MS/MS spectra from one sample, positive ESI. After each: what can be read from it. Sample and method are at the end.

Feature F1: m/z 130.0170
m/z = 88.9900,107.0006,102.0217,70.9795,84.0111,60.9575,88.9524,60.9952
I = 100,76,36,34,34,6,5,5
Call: Mass differences fit CO to 102.0217, CH2O2 to 84.0111. Elutes at 0.7 min.

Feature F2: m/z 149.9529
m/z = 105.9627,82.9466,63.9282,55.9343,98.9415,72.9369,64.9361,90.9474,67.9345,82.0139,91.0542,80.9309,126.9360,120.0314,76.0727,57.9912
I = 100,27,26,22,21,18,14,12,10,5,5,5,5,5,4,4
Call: Likely inorganic or metal-containing ion. Confidence 0.80. Elutes at 0.7 min.

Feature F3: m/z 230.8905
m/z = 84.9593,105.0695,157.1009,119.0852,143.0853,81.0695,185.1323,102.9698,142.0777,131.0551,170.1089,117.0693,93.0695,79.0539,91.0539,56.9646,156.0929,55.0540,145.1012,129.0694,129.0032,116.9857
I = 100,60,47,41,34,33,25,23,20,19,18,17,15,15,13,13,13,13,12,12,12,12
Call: Unassigned. Elutes at 0.7 min.

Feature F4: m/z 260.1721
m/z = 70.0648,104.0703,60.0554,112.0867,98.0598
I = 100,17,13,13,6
label = C4H8N+,C4H10NO2+,-,C5H10N3+,C5H8NO+
Call: Ion formula probably C10H22N5O3+. Class: Carboxylic acids and derivatives. Confidence 0.71. Elutes at 0.7 min.

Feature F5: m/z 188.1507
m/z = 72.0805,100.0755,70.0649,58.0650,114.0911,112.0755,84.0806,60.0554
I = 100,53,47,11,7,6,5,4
label = C4H10N+,C5H10NO+ (C2H8N4 lost),C4H8N+,C3H8N+,-,-,C5H10N+,-
Call: Ion formula probably C7H18N5O+. This spectrum alone may not be enough to confirm it. Confidence 0.80. Elutes at 0.7 min.
Structure candidates for C7H17N5O [M+H]+, most likely first: 2-amino-5-(diaminomethylideneamino)-N-methylpentanamide, CNC(=O)C(N)CCCN=C(N)N, p=44% | something else, p=56%

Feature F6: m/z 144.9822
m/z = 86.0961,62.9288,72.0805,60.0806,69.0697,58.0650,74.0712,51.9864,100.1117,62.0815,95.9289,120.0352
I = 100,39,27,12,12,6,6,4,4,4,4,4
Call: No annotation. Elutes at 0.7 min.

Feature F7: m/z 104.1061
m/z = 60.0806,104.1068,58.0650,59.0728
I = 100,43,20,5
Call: Mass differences fit C2H6O to 58.0650. By mass alone: 60.0806 C3H10N+, 58.0650 C3H8N+. Elutes at 0.8 min.

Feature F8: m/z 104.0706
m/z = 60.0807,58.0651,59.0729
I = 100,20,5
label = C3H10N+ (CO2 lost),C3H8N+ (CH2O2 lost),-
Call: C4H10NO2+; most likely C4H9NO2 as [M+H]+. No structure assigned. Confidence 0.74. Elutes at 0.8 min.

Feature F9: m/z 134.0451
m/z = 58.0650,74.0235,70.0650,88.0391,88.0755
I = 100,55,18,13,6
label = -,C2H4NO2+ (C2H4O2 lost),-,C3H6NO2+ (CH2O2 lost),-
Call: Likely Aspartic acid, NC(CC(=O)O)C(=O)O (C4H7NO4, [M+H]+). Confidence 0.84. Elutes at 0.8 min.
Structure candidates for C4H7NO4 [M+H]+, most likely first: Aspartic acid, NC(CC(=O)O)C(=O)O, p=84% | something else, p=16%

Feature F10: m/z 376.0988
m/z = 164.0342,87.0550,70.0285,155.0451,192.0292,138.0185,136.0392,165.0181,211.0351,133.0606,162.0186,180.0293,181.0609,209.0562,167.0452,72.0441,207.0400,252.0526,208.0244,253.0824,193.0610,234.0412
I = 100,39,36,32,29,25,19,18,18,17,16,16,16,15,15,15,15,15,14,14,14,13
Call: Tentative formulas, best first: C13H18N3O10+ 0.84. If right, neutral C13H17N3O10, [M+H]+. Assuming C13H18N3O10+: fragments: 253.0824 C11H13N2O5+, 211.0351 C8H7N2O5+, 209.0562 C9H9N2O4+, 208.0244 C9H6NO5+, 207.0400 C9H7N2O4+, 193.0610 C9H9N2O3+, 192.0292 C9H6NO4+, 181.0609 C8H9N2O3+, 180.0293 C8H6NO4+, 167.0452 C7H7N2O3+, 165.0181 C8H5O4+, 164.0342 C8H6NO3+, 155.0451 C6H7N2O3+, 138.0185 C6H4NO3+, 136.0392 C7H6NO2+, 133.0606 C4H9N2O3+, 87.0550 C3H7N2O+, 72.0441 C3H6NO+, 70.0285 C3H4NO+. Elutes at 0.9 min.

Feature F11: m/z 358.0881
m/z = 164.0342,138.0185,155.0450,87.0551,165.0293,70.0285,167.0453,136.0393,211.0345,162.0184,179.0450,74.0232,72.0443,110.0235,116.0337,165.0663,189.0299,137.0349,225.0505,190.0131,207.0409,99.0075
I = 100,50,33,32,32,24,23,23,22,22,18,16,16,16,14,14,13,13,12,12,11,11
label = C8H6NO3+,C6H4NO3+,C6H7N2O3+,C3H7N2O+,C7H5N2O3+,C3H4NO+,C7H7N2O3+,C7H6NO2+,C8H7N2O5+,-,C8H7N2O3+,C2H4NO2+,C3H6NO+,C5H4NO2+,C4H6NO3+,C8H9N2O2+,C9H5N2O3+,C6H5N2O2+,C9H9N2O5+,-,-,C4H3O3+
Call: Ion formula probably C13H16N3O9+. Confidence 0.68. Elutes at 0.9 min.
Structure candidates for C13H15N3O9 [M+H]+, most likely first: NC(=O)CC(NC(=O)OC(C(=O)O)c1ccccc1[NH+]([O-])O)C(=O)O, p=6% | NC(=O)CC(NC(=O)OC(C(=O)O)c1ccccc1N(O)O)C(=O)O, p=4% | something else, p=90%

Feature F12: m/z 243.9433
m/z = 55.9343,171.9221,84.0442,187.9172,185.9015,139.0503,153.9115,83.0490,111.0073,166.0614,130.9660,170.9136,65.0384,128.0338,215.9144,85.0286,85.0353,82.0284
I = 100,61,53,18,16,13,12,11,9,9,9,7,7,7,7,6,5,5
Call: Likely inorganic or metal-containing ion. Confidence 0.80. Elutes at 0.9 min.

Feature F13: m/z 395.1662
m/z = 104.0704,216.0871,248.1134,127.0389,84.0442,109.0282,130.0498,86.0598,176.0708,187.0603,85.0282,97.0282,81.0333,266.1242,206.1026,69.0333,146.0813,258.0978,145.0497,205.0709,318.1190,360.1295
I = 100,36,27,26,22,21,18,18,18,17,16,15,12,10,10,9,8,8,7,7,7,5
label = C4H10NO2+,C9H14NO5+,C10H18NO6+,C6H7O3+,C4H6NO+,C6H5O2+,C5H8NO3+,C4H8NO+,C10H10NO2+,C8H11O5+,C4H5O2+,C5H5O2+,C5H5O+,-,C8H16NO5+,C4H5O+,C6H12NO3+,C11H16NO6+,C6H9O4+,C8H13O6+,C13H20NO8+ (C2H7NO2 lost),C15H22NO9+ (H2O + NH3 lost)
Call: Ion formula probably C15H27N2O10+. Confidence 0.59. Elutes at 0.9 min.

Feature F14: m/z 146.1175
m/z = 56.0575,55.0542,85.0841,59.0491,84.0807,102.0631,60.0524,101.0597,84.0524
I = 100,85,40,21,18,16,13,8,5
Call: Ion formula probably C7H16NO2+. Some main peaks are unassigned, so the spectrum may be mixed. Elutes at 0.9 min.

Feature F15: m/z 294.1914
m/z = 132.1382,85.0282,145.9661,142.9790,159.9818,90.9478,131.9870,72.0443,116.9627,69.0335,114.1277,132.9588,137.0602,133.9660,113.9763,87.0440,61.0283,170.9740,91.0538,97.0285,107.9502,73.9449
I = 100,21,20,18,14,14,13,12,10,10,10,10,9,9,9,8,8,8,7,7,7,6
label = C7H18NO+,C4H5O2+,-,-,-,-,-,C3H6NO+,-,C4H5O+,C7H16N+,-,C8H9O2+,-,-,C4H7O2+,C2H5O2+,-,C7H7+,C5H5O2+,-,-
Call: C13H28NO6+; most likely C13H27NO6 as [M+H]+. No structure assigned. Confidence 0.78. Elutes at 0.9 min.
Structure candidates for C13H27NO6 [M+H]+, most likely first: 2-(7-aminoheptoxy)-6-(hydroxymethyl)oxane-3,4,5-triol, NCCCCCCCOC1OC(CO)C(O)C(O)C1O, p=21% | something else, p=79%

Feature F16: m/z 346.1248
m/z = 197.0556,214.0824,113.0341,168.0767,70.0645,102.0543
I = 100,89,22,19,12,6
label = C8H9N2O4+,C8H12N3O4+,C4H5N2O2+,C7H10N3O2+,C4H8N+,C4H8NO2+
Call: [M+H]+ of C13H19N3O8; best candidate, uncertain: 3-(3-amino-3-carboxypropyl)uridine, NC(CCn1c(=O)ccn(C2OC(CO)C(O)C2O)c1=O)C(=O)O. Class: Pyrimidine nucleosides. Confidence 0.68. Elutes at 0.9 min.
Structure candidates for C13H19N3O8 [M+H]+, most likely first: 3-(3-amino-3-carboxypropyl)uridine, NC(CCn1c(=O)ccn(C2OC(CO)C(O)C2O)c1=O)C(=O)O, p=68% | something else, p=32%

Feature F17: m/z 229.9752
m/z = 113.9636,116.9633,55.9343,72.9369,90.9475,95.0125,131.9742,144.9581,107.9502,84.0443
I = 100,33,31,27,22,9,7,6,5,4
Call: Likely inorganic or metal-containing ion. Confidence 0.80. Elutes at 0.9 min.

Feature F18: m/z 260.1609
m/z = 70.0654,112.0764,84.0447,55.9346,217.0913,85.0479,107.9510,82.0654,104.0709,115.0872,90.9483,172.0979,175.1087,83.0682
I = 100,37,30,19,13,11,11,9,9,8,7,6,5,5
label = C4H8N+,C6H10NO+,C4H6NO+,-,-,-,-,C5H8N+,C4H10NO2+,C5H11N2O+,-,-,-,-
Call: Ion formula probably C11H22N3O4+. Class: Carboxylic acids and derivatives. Confidence 0.60. Elutes at 0.9 min.

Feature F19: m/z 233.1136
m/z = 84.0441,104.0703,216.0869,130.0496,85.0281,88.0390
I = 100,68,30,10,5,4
label = C4H6NO+,C4H10NO2+,C9H14NO5+ (NH3 lost),C5H8NO3+,C4H5O2+,C3H6NO2+
Call: [M+H]+ of C9H16N2O5; best candidate, uncertain: CC(CNC(=O)CCC(N)C(=O)O)C(=O)O. Class: Carboxylic acids and derivatives. Confidence 0.52. Elutes at 1.0 min.
Structure candidates for C9H16N2O5 [M+H]+, most likely first: CC(CNC(=O)CCC(N)C(=O)O)C(=O)O, p=52% | gamma-Glutamyl-GABA, NC(CCC(=O)NCCCC(=O)O)C(=O)O, p=14% | something else, p=34%

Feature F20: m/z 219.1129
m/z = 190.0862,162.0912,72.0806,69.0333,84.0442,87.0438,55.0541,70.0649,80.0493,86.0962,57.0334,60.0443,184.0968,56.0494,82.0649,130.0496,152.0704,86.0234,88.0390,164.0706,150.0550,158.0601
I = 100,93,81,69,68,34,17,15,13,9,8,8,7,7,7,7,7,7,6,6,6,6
label = C11H12NO2+ (CH3N lost),C10H12NO+ (C2H3NO lost),C4H10N+,C4H5O+,C4H6NO+,C4H7O2+,C4H7+,C4H8N+,C5H6N+,-,C3H5O+,C2H6NO+,-,C3H6N+,C5H8N+,-,C8H10NO2+ (C4H5N lost),C3H4NO2+,C3H6NO2+,C9H10NO2+ (C3H5N lost),C8H8NO2+ (C4H7N lost),C10H8NO+ (C2H7NO lost)
Call: C12H15N2O2+; most likely C12H14N2O2 as [M+H]+. No structure assigned. Confidence 0.70. Elutes at 1.0 min.
Structure candidates for C12H14N2O2 [M+H]+, most likely first: Primidone, CCC1(c2ccccc2)C(O)=NCN=C1O, p=46% | something else, p=54%

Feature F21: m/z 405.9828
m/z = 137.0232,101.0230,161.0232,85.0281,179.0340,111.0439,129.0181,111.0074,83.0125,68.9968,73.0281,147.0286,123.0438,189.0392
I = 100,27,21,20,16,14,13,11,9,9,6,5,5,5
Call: By mass alone: 147.0286 C5H7O5+, 129.0181 C5H5O4+, 111.0439 C6H7O2+, 111.0074 C5H3O3+, 101.0230 C4H5O3+, 85.0281 C4H5O2+, 83.0125 C4H3O2+, 73.0281 C3H5O2+. Elutes at 1.0 min.

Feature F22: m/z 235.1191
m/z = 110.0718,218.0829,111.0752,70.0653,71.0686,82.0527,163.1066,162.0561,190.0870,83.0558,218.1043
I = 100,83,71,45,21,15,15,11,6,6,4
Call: Likely Cyclo(his-pro), O=C1C(Cc2cnc[nH]2)N=C(O)C2CCCN12 (C11H14N4O2, [M+H]+). Some main peaks are unassigned, so the spectrum may be mixed. Elutes at 1.0 min.

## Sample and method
Organism: Piper
MS platform: Orbitrap ID-X
Preparation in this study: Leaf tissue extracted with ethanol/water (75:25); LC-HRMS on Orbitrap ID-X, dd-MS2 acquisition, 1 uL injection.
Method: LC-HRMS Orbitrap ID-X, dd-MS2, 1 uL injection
Material: leaf
Extract: ethanol/water 75:25
Data set: Piper Plants LC-HRMS Screening
MassIVE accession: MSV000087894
